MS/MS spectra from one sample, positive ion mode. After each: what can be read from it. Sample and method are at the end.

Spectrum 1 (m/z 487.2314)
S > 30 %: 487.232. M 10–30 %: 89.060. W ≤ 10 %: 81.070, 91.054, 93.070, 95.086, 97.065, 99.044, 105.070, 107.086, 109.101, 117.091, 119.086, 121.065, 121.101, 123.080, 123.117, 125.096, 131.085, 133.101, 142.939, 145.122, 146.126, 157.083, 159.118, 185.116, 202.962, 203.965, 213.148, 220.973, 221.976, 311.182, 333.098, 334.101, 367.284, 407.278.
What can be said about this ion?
Best ion formula, uncertain: C25H36NaO8+. (p = 0.50). Elutes at 633 s.
Annotated peaks: m/z 487.232 precursor; m/z 334.101 C15H19NaO7+•; m/z 213.148 C12H21O3+; m/z 185.116 C8H18NaO3+; m/z 159.118 C12H15+; m/z 157.083 C6H14NaO3+; m/z 145.122 C8H17O2+; m/z 133.101 C10H13+; m/z 131.085 C10H11+; m/z 125.096 C8H13O+; m/z 123.117 C9H15+; m/z 123.080 C8H11O+; m/z 121.101 C9H13+; m/z 121.065 C8H9O+; m/z 119.086 C9H11+; m/z 117.091 C6H13O2+; m/z 109.101 C8H13+; m/z 107.086 C8H11+; m/z 105.070 C8H9+; m/z 99.044 C5H7O2+; m/z 97.065 C6H9O+; m/z 95.086 C7H11+; m/z 93.070 C7H9+; m/z 91.054 C7H7+; m/z 89.060 C4H9O2+; m/z 81.070 C6H9+

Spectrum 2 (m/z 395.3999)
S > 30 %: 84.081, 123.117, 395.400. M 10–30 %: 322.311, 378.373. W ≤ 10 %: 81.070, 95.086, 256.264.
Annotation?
Likely N-(2,2,6,6-tetramethylpiperidin-4-yl)hexadecanamide, CCCCCCCCCCCCCCCC(=O)NC1CC(C)(C)NC(C)(C)C1 or a close isomer (C25H50N2O, [M+H]+). (p = 0.70). Elutes at 632 s.
Annotated peaks: m/z 395.400 precursor; m/z 378.373 C25H48NO+; m/z 322.311 C21H40NO+; m/z 256.264 C16H34NO+; m/z 123.117 C9H15+; m/z 84.081 C5H10N+; m/z 81.070 C6H9+
Ranked candidates for C25H50N2O [M+H]+: N-(2,2,6,6-tetramethylpiperidin-4-yl)hexadecanamide, CCCCCCCCCCCCCCCC(=O)NC1CC(C)(C)NC(C)(C)C1 70%; other 30%

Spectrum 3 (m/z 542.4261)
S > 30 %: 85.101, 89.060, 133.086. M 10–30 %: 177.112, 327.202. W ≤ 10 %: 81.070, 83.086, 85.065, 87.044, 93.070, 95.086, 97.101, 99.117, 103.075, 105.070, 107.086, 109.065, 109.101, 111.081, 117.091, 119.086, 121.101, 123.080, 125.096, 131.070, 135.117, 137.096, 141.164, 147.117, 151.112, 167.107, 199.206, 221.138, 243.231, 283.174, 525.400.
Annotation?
Tentatively CCCCCCCCCCCOCCOCCOCCOCCOCCOCCOCCOCCO or a related isomer (C27H56O9, [M+NH4]+). (p = 0.50). Elutes at 636 s.
Annotated peaks: m/z 525.400 C27H57O9+; m/z 327.202 C14H31O8+; m/z 243.231 C15H31O2+; m/z 221.138 C10H21O5+; m/z 177.112 C8H17O4+; m/z 151.112 C10H15O+; m/z 141.164 C10H21+; m/z 133.086 C6H13O3+; m/z 131.070 C6H11O3+; m/z 123.080 C8H11O+; m/z 121.101 C9H13+; m/z 119.086 C9H11+; m/z 117.091 C6H13O2+; m/z 109.101 C8H13+; m/z 107.086 C8H11+; m/z 103.075 C5H11O2+; m/z 99.117 C7H15+; m/z 95.086 C7H11+; m/z 93.070 C7H9+; m/z 89.060 C4H9O2+; m/z 87.044 C4H7O2+; m/z 85.101 C6H13+; m/z 81.070 C6H9+
Ranked candidates for C27H56O9 [M+NH4]+: CCCCCCCCCCCOCCOCCOCCOCCOCCOCCOCCOCCO 50%; other 50%

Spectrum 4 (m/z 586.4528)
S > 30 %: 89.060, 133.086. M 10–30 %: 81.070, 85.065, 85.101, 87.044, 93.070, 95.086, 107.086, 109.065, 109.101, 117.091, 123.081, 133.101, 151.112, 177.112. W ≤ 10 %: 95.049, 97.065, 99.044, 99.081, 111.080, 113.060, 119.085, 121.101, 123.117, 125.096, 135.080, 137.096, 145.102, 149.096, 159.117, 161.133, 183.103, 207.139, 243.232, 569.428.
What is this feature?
Best ion formula, uncertain: C29H64NO10+. This spectrum alone may not be enough to confirm it. (p = 0.72). Elutes at 636 s.
Annotated peaks: m/z 569.428 C29H61O10+; m/z 243.232 C15H31O2+; m/z 207.139 C13H19O2+; m/z 183.103 C10H15O3+; m/z 177.112 C8H17O4+; m/z 161.133 C12H17+; m/z 159.117 C12H15+; m/z 151.112 C10H15O+; m/z 149.096 C10H13O+; m/z 145.102 C11H13+; m/z 137.096 C9H13O+; m/z 135.080 C9H11O+; m/z 133.101 C10H13+; m/z 133.086 C6H13O3+; m/z 125.096 C8H13O+; m/z 123.117 C9H15+; m/z 123.081 C8H11O+; m/z 121.101 C9H13+; m/z 119.085 C9H11+; m/z 117.091 C6H13O2+; m/z 113.060 C6H9O2+; m/z 111.080 C7H11O+; m/z 109.101 C8H13+; m/z 109.065 C7H9O+; m/z 107.086 C8H11+; m/z 99.081 C6H11O+; m/z 99.044 C5H7O2+; m/z 97.065 C6H9O+; m/z 95.086 C7H11+; m/z 95.049 C6H7O+; m/z 93.070 C7H9+; m/z 89.060 C4H9O2+; m/z 87.044 C4H7O2+; m/z 85.101 C6H13+; m/z 85.065 C5H9O+; m/z 81.070 C6H9+
Ranked candidates for C29H60O10 [M+NH4]+: CCOCC(C)OCC(C)OCC(C)OCC(C)OCC(C)OCC(C)OCC(C)OCC(C)OCC(C)O 22%; CCOC(C)COC(C)COC(C)COC(C)COC(C)COC(C)COC(C)COC(C)COC(C)CO 17%; other 61%

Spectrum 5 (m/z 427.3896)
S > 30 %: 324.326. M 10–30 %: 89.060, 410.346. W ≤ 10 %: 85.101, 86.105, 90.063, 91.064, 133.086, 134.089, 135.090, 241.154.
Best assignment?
Small ions: 133.086 C6H13O3+, 89.060 C4H9O2+, 85.101 C6H13+. Candidate ion formulas, none certain: C25H51N2O3+ (score 0.39, explains 49%). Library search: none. Elutes at 655 s.

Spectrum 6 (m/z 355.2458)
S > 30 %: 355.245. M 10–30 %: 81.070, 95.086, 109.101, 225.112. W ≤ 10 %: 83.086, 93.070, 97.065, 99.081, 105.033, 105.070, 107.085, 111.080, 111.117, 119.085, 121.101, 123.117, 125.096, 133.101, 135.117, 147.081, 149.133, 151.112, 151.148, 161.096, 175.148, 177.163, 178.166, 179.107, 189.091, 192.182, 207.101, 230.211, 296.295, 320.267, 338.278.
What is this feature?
Small ions: 151.148 C11H19+, 151.112 C10H15O+, 149.133 C11H17+, 135.117 C10H15+, 133.101 C10H13+, 125.096 C8H13O+, 123.117 C9H15+, 121.101 C9H13+, 119.085 C9H11+, 111.117 C8H15+, 111.080 C7H11O+, 109.101 C8H13+, 107.085 C8H11+, 105.070 C8H9+, 99.081 C6H11O+, 97.065 C6H9O+, 95.086 C7H11+, 93.070 C7H9+, 83.086 C6H11+, 81.070 C6H9+. No formula scored well. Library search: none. Elutes at 641 s.

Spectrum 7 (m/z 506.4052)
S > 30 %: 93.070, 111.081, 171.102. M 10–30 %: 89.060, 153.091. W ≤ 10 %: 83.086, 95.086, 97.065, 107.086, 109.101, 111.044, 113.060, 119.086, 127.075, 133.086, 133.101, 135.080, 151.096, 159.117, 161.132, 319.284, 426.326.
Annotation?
Best ion formula, uncertain: C27H56NO7+. (p = 0.60). Elutes at 673 s.
Annotated peaks: m/z 319.284 C18H39O4+; m/z 171.102 C9H15O3+; m/z 159.117 C12H15+; m/z 153.091 C9H13O2+; m/z 151.096 C6H15O4+; m/z 135.080 C9H11O+; m/z 111.081 C7H11O+; m/z 111.044 C6H7O2+; m/z 109.101 C8H13+; m/z 107.086 C8H11+; m/z 97.065 C6H9O+; m/z 93.070 C7H9+; m/z 83.086 C6H11+

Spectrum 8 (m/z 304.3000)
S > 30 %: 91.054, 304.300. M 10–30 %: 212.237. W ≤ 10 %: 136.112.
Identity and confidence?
Ion C21H38N+, likely [M]+ of C21H38N; structure open. (p = 0.87). Elutes at 646 s.
Annotated peaks: m/z 304.300 precursor; m/z 212.237 C14H30N+; m/z 91.054 C7H7+
Ranked candidates for C21H38N [M]+: Benzododecinium, CCCCCCCCCCCC[N+](C)(C)Cc1ccccc1 30%; benzyl-dodecan-2-yl-dimethylazanium, CCCCCCCCCCC(C)[N+](C)(C)Cc1ccccc1 5%; other 65%

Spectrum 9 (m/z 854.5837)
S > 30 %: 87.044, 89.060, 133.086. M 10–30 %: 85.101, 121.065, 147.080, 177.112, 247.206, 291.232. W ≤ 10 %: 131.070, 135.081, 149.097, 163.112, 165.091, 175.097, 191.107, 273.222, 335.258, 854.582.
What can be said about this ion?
Tentatively CCCCCCCCCc1ccc(OCCOCCOCCOCCOCCOCCOCCOCCOCCOCCOCCOCCOCCOCCO)cc1 or a related isomer (C43H80O15, [M+NH4]+). (p = 0.52). Elutes at 635 s.
Annotated peaks: m/z 854.582 precursor; m/z 291.232 C19H31O2+; m/z 273.222 C19H29O+; m/z 247.206 C17H27O+; m/z 191.107 C12H15O2+; m/z 177.112 C8H17O4+; m/z 175.097 C8H15O4+; m/z 165.091 C10H13O2+; m/z 163.112 C11H15O+; m/z 149.097 C10H13O+; m/z 147.080 C10H11O+; m/z 135.081 C9H11O+; m/z 133.086 C6H13O3+; m/z 131.070 C6H11O3+; m/z 121.065 C8H9O+; m/z 89.060 C4H9O2+; m/z 87.044 C4H7O2+; m/z 85.101 C6H13+
Ranked candidates for C43H80O15 [M+NH4]+: CCCCCCCCCc1ccc(OCCOCCOCCOCCOCCOCCOCCOCCOCCOCCOCCOCCOCCOCCO)cc1 33%; CCC(C)CCC(CC)c1ccc(OCCOCCOCCOCCOCCOCCOCCOCCOCCOCCOCCOCCOCCOCCO)cc1 6%; CCCCCCC(C)(C)c1ccc(OCCOCCOCCOCCOCCOCCOCCOCCOCCOCCOCCOCCOCCOCCO)cc1 4%; other 57%

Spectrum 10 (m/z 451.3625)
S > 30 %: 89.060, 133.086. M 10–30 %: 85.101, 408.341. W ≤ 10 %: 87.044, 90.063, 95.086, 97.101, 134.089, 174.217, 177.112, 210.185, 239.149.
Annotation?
Tentatively Hexaethylene glycol monododecyl ether, CCCCCCCCCCCCOCCOCCOCCOCCOCCOCCO or a related isomer (C24H50O7, [M+H]+). (p = 0.55). Elutes at 656 s.
Annotated peaks: m/z 239.149 C10H23O6+; m/z 97.101 C7H13+; m/z 95.086 C7H11+; m/z 87.044 C4H7O2+; m/z 85.101 C6H13+
Ranked candidates for C24H50O7 [M+H]+: Hexaethylene glycol monododecyl ether, CCCCCCCCCCCCOCCOCCOCCOCCOCCOCCO 55%; other 45%

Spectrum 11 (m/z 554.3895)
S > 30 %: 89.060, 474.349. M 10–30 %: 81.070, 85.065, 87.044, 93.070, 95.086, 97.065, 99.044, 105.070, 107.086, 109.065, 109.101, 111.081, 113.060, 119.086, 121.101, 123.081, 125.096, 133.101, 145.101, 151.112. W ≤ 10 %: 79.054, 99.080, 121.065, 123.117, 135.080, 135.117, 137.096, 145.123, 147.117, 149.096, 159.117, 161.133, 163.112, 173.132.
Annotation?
Small ions: 173.132 C13H17+, 163.112 C11H15O+, 161.133 C12H17+, 159.117 C12H15+, 151.112 C10H15O+, 149.096 C10H13O+, 147.117 C11H15+, 145.123 C8H17O2+, 145.101 C11H13+, 137.096 C9H13O+, 135.117 C10H15+, 135.080 C9H11O+, 133.101 C10H13+, 125.096 C8H13O+, 123.117 C9H15+, 123.081 C8H11O+, 121.101 C9H13+, 121.065 C8H9O+, 119.086 C9H11+, 113.060 C6H9O2+, 111.081 C7H11O+, 109.101 C8H13+, 109.065 C7H9O+, 107.086 C8H11+, 105.070 C8H9+, 99.080 C6H11O+, 99.044 C5H7O2+, 97.065 C6H9O+, 95.086 C7H11+, 93.070 C7H9+, 89.060 C4H9O2+, 87.044 C4H7O2+, 85.065 C5H9O+, 81.070 C6H9+, 79.054 C6H7+. No formula scored well. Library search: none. Elutes at 647 s.

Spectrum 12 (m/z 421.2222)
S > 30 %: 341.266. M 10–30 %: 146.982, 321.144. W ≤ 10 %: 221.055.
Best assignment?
Likely 2-[2-(2-dodecoxyethoxy)ethoxy]ethyl hydrogen sulfate, CCCCCCCCCCCCOCCOCCOCCOS(=O)(=O)O or a close isomer (C18H38O7S, [M+Na]+). (p = 0.71). Elutes at 627 s.
Annotated peaks: m/z 341.266 C18H38NaO4+
Ranked candidates for C18H38O7S [M+Na]+: 2-[2-(2-dodecoxyethoxy)ethoxy]ethyl hydrogen sulfate, CCCCCCCCCCCCOCCOCCOCCOS(=O)(=O)O 71%; other 29%

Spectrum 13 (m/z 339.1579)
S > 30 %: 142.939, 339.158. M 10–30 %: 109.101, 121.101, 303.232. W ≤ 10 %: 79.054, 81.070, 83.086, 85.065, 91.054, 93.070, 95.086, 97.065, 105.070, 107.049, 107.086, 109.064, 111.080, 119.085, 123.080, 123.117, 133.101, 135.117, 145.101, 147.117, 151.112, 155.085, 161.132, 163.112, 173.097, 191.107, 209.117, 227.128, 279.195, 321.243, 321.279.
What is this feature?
Small ions: 163.112 C11H15O+, 147.117 C11H15+, 145.101 C11H13+, 135.117 C10H15+, 133.101 C10H13+, 123.117 C9H15+, 123.080 C8H11O+, 121.101 C9H13+, 119.085 C9H11+, 109.101 C8H13+, 107.086 C8H11+, 107.049 C7H7O+, 97.065 C6H9O+, 95.086 C7H11+, 93.070 C7H9+, 81.070 C6H9+. No formula scored well. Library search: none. Elutes at 632 s.

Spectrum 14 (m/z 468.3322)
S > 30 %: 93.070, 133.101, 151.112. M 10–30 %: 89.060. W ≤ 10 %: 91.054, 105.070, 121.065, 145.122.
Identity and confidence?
Best ion formula, uncertain: C26H46NO6+. (p = 0.51). Elutes at 640 s.
Annotated peaks: m/z 151.112 C10H15O+; m/z 133.101 C10H13+; m/z 105.070 C8H9+; m/z 93.070 C7H9+; m/z 91.054 C7H7+

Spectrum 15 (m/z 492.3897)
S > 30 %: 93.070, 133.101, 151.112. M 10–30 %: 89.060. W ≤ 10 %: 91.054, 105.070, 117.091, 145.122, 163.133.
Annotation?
Ion C26H54NO7+, likely [M+NH4]+ of C26H50O7; structure open. (p = 0.72). Elutes at 642 s.
Annotated peaks: m/z 163.133 C8H19O3+; m/z 151.112 C10H15O+; m/z 145.122 C8H17O2+; m/z 133.101 C10H13+; m/z 105.070 C8H9+; m/z 93.070 C7H9+; m/z 91.054 C7H7+

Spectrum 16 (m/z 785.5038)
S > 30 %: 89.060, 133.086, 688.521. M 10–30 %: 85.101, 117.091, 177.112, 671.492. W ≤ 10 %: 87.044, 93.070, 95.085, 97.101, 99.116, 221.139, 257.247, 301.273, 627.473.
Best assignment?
Small ions: 133.086 C6H13O3+, 117.091 C6H13O2+, 89.060 C4H9O2+, 87.044 C4H7O2+, 85.101 C6H13+. No formula scored well. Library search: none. Elutes at 665 s.

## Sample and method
Instrument: Q Exactive
Run details: run type: blank
Title: DOM - Patagonia Fjord
